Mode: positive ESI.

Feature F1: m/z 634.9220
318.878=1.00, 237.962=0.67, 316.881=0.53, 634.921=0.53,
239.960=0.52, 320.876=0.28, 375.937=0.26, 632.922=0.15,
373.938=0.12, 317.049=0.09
Reads as inorganic or metal-containing ion. Confidence 0.80. RT = 7.4 min

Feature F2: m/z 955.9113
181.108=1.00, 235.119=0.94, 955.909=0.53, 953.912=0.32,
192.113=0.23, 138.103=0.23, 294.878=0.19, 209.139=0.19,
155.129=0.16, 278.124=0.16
By mass alone: 155.129 C7H15N4+, 138.103 C7H12N3+. RT = 7.4 min

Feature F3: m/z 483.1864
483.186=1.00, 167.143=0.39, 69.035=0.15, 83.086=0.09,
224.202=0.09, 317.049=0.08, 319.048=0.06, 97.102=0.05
By mass alone: 167.143 C11H19O+, 97.102 C7H13+. RT = 7.5 min

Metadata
Source: Aplysina (sponge)
Material: frozen sponge tissue
Extract: dichloromethane-methanol (1:1)
Method: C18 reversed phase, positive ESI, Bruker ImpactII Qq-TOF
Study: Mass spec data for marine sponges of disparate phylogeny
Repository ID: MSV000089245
